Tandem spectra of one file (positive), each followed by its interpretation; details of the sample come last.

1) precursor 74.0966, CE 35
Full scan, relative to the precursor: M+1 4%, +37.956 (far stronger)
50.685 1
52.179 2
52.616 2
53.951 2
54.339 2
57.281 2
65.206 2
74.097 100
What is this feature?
Ion formula C4H12N+; adduct and structure open. This scan alone may not settle the call. RT 3.1 min.

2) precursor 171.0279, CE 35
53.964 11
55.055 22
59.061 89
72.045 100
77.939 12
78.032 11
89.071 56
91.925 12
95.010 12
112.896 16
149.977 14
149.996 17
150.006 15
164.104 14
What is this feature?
Tentative composition C3H8KN4O2+. This ion alone may not settle the call. The spectrum may be mixed. RT 3.0 min.

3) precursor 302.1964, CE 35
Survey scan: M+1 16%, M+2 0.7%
58.065 1
62.060 5 C2H8NO+
67.055 2
81.070 16 C6H9+
84.081 9 C5H10N+
85.065 1
95.086 3
101.024 1
102.092 100 C5H12NO+
123.117 24 C9H15+
128.107 4 C7H14NO+
184.170 1
302.197 58 C15H28NO5+ precursor
Which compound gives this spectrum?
Tentatively CC1(C)CC(OC(=O)CCC(=O)O)CC(C)(C)N1CCO (C15H27NO5, [M+H]+). (p = 0.65). RT 3.0 min.
Candidates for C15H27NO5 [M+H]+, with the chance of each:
CC1(C)CC(OC(=O)CCC(=O)O)CC(C)(C)N1CCO 0.65
CC1(C)CC(O)CC(C)(C)N1CCOC(=O)CCC(=O)O 0.05
CCON1C(C)(C)CC(OC(=O)CCC(=O)O)CC1(C)C 0.04
CC(O)N1C(C)(C)CC(OC(=O)CCC(=O)O)CC1(C)C 0.03
other 0.23

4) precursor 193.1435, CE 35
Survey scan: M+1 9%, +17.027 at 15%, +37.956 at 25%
50.341 4
57.034 5 C3H5O+
59.049 100 C3H7O+
74.283 4
87.792 4
96.958 4
111.425 5
138.396 4
183.286 4
Annotation?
Ion formula C9H21O4+; adduct and structure open. (p = 0.98). RT 3.1 min.
Candidates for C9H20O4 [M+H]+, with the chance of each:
2-[2-(2-hydroxypropoxy)propoxy]propan-1-ol, CC(O)COC(C)COC(C)CO 0.30
3-[3-(3-hydroxypropoxy)propoxy]propan-1-ol, OCCCOCCCOCCCO 0.12
CC(CO)OCCCOCCCO (in silico) 0.03
other 0.55

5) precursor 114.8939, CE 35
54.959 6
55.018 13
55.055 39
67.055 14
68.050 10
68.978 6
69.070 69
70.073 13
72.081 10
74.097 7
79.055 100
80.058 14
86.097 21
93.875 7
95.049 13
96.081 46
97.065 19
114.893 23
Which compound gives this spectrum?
Not annotated. The spectrum may be mixed. RT 3.0 min.

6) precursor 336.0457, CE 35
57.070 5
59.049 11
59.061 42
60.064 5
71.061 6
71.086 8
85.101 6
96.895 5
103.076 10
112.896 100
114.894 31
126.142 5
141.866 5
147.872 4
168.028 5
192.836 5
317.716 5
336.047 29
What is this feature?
Tentative composition C11H16KNNaO7+. This ion alone may not settle the call. Some main peaks are unassigned, so the spectrum may be mixed. The spectrum may be mixed. RT 2.9 min.

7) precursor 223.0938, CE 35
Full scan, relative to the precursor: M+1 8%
69.045 1
95.024 3
112.051 100 C4H6N3O+
What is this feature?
Ion formula C8H11N6O2+; adduct and structure open. Class: Diazines. (p = 1.00). RT 3.0 min.

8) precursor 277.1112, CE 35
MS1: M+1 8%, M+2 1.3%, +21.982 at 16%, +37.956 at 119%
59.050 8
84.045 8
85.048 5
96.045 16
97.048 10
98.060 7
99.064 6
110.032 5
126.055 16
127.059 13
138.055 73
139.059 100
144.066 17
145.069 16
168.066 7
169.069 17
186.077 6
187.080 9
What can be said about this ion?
Ion formula C11H18NO7+; adduct and structure open. The selected precursor is its M+1 isotope peak. RT 2.9 min.

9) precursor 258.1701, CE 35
57.070 45 C4H9+
58.065 100 C3H8N+
62.060 30 C2H8NO+
71.086 19 C5H11+
81.070 20 C6H9+
84.081 7 C5H10N+
85.101 9 C6H13+
123.117 27 C9H15+
173.191 2
240.269 23
258.171 76 C13H24NO4+ precursor
What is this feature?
Tentative composition C13H24NO4+. (p = 0.69) The spectrum may be mixed. RT 3.1 min.

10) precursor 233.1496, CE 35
56.050 21 C3H6N+
57.034 89 C3H5O+
58.065 4 C3H8N+
59.049 31 C3H7O+
74.060 100 C3H8NO+
81.070 5 C6H9+
86.097 46 C5H12N+
89.115 5
99.081 6 C6H11O+
101.072 5 C4H9N2O+
115.076 5 C6H11O2+
132.102 18 C6H14NO2+
187.145 12 C9H19N2O2+ loss of CH2O2
194.010 4
233.150 9 C10H21N2O4+ precursor
Best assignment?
C10H21N2O4+; most likely C10H20N2O4 as [M+H]+. No structure assigned. Class: Carboxylic acids and derivatives. (p = 0.95) The spectrum may be mixed. RT 3.1 min.
Candidates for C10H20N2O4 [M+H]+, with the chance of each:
Threonylleucine, CC(C)CC(NC(=O)C(N)C(C)O)C(=O)O 0.30
Thr-Ile, CCC(C)C(NC(=O)C(N)C(C)O)C(=O)O 0.10
other 0.60

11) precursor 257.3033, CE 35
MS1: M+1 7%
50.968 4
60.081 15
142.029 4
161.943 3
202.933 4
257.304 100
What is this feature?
Ion formula C17H38N+; adduct and structure open. The selected precursor is its M+1 isotope peak. (p = 0.97). RT 2.9 min.

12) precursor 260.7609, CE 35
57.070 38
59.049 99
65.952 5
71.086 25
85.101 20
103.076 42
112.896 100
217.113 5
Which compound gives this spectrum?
Small ions: 59.049 C3H7O+, 57.070 C4H9+. The spectrum may be mixed. RT 3.0 min.

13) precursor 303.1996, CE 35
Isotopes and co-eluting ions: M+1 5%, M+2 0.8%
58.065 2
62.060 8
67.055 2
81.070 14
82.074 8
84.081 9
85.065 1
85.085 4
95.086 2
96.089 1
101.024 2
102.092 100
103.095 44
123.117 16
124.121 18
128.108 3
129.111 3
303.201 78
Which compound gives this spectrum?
Tentatively CC1(C)CC(OC(=O)CCC(=O)O)CC(C)(C)N1CCO (C15H27NO5, [M+H]+). The selected precursor is its M+1 isotope peak. (p = 0.59). RT 3.0 min.

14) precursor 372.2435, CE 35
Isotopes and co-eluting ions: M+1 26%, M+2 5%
81.980 1
87.032 1
94.129 1
112.896 2
114.893 3
251.155 1 C17H19N2+
296.031 2
298.029 1
328.902 1
335.086 1
356.213 13 C24H26N3+ loss of CH4
357.221 1
372.245 100 C25H30N3+ precursor
Annotation?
Tentatively Gentian violet cation, CN(C)c1ccc(C(=C2C=CC(=[N+](C)C)C=C2)c2ccc(N(C)C)cc2)cc1 (C25H30N3, [M]+). (p = 0.67). RT 3.0 min.
Candidates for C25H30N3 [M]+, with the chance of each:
Gentian violet cation, CN(C)c1ccc(C(=C2C=CC(=[N+](C)C)C=C2)c2ccc(N(C)C)cc2)cc1 0.67
other 0.33

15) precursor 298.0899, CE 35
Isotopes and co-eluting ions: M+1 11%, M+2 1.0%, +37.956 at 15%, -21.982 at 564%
83.011 3 C2H4NaO2+
87.035 1
90.122 2
97.897 1
105.137 2
113.021 3 C3H6NaO3+
126.946 2
136.062 4
152.057 2
208.059 11 C8H11NNaO4+ loss of C3H6O3
226.069 28 C8H13NNaO5+ loss of C3H4O2
241.979 2
298.091 100 C11H17NNaO7+ precursor
Annotation?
Tentative composition C11H17NNaO7+. (p = 0.67). RT 2.9 min.
Candidates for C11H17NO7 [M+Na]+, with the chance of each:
CC(O)=NC1C2OCC(O2)C(O)C1OC(C)C(=O)O 0.34
CC(=O)NC1C2COC(O2)C(O)C1OC(C)C(=O)O 0.04
other 0.62

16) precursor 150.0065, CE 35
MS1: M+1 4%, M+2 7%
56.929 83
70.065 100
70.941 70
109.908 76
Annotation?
Ion formula C4H5KN3O+; adduct and structure open. This ion alone may not settle the call. Some main peaks are unassigned, so the spectrum may be mixed. RT 3.0 min.

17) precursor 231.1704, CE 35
55.054 14 C4H7+
72.081 100 C4H10N+
84.081 23 C5H10N+
86.097 32 C5H12N+
98.872 11
114.092 28 C6H12NO+
126.092 18 C7H12NO+
126.927 10
126.933 12
149.805 11
168.034 10
172.022 11
213.816 10
217.003 11
What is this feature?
C11H23N2O3+; most likely C11H22N2O3 as [M+H]+. No structure assigned. Class: Carboxylic acids and derivatives. (p = 0.81) The spectrum may be mixed. RT 3.1 min.
Candidates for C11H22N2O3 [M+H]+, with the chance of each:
Valylleucine, CC(C)CC(NC(=O)C(N)C(C)C)C(=O)O 0.14
ValylIsoleucine, CCC(C)C(NC(=O)C(N)C(C)C)C(=O)O 0.05
other 0.81

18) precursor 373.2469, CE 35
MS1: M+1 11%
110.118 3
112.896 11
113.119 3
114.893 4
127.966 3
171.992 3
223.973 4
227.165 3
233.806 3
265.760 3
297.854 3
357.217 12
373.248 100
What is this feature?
Tentative composition C25H30N3+. The selected precursor is its M+1 isotope peak. RT 3.1 min.

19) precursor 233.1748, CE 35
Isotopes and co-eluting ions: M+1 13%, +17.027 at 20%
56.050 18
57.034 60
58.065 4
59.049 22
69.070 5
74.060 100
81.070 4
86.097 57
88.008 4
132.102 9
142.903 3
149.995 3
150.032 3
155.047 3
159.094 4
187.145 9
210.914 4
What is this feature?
Small ions: 86.097 C5H12N+, 59.049 C3H7O+, 57.034 C3H5O+, 56.050 C3H6N+. Commonly read as 86.097 (leucine or isoleucine immonium), though other structures fit. RT 3.0 min.

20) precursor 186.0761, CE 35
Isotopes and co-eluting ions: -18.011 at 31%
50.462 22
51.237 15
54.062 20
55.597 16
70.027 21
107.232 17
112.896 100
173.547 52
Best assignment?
Ion formula C8H12NO4+; adduct and structure open. This scan alone may not settle the call. Some main peaks are unassigned, so the spectrum may be mixed. RT 3.0 min.

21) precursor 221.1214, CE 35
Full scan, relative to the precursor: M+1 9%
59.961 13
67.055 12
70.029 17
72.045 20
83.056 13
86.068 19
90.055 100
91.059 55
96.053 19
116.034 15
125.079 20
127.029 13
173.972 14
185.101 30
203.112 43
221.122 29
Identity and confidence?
Ion formula C9H18NO5+; adduct and structure open. The selected precursor is its M+1 isotope peak. RT 3.1 min.

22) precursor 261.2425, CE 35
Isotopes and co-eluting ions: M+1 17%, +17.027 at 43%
51.009 4
57.070 29 C4H9+
59.049 96 C3H7O+
71.086 31 C5H11+
85.101 18 C6H13+
103.076 36 C5H11O2+
103.925 5
112.896 100
156.185 5
258.078 5
Identity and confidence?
C15H33O3+; most likely C15H32O3 as [M+H]+. No structure assigned. (p = 0.96). RT 2.9 min.
Candidates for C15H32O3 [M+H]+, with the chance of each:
1-[2-(2-methoxyethoxy)ethoxy]decane, CCCCCCCCCCOCCOCCOC 0.45
other 0.55

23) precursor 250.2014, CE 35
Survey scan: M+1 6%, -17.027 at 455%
56.954 5
57.034 100 C3H5O+
59.050 35 C3H7O+
99.081 12 C6H11O+
107.146 5
112.051 47
115.076 6 C6H11O2+
117.099 5
150.117 5
155.201 5
157.123 14 C9H17O2+ loss of C3H11NO2
166.951 5
226.868 5
235.776 5
Identity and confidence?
Tentative composition C12H28NO4+. (p = 0.67). RT 3.1 min.
Candidates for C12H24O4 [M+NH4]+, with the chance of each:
C=CCOCC(C)OCC(C)OCC(C)O 0.30
2-[2-(2-prop-2-enoxypropoxy)propoxy]propan-1-ol, C=CCOC(C)COC(C)COC(C)CO 0.05
other 0.65

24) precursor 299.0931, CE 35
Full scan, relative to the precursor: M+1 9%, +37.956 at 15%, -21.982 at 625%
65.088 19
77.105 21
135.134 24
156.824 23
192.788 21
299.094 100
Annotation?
Tentative composition C11H17NNaO7+. The selected precursor is its M+1 isotope peak. RT 2.9 min.

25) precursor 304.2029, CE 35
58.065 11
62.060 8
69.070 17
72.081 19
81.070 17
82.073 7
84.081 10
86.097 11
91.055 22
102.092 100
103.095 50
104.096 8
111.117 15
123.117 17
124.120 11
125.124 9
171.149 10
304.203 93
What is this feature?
Tentatively CC1(C)CC(OC(=O)CCC(=O)O)CC(C)(C)N1CCO (C15H27NO5, [M+H]+). The selected precursor is its M+2 isotope peak. (p = 0.50) The spectrum may be mixed. RT 3.1 min.

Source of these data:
Organism: Vibrio cholerae
MS platform: Thermo Fusion Orbitrap
This injection: material: bacterial cells; genotype: wild type; method: hilic pos; strain: N16961 background; sample source: Bacterial origin
Data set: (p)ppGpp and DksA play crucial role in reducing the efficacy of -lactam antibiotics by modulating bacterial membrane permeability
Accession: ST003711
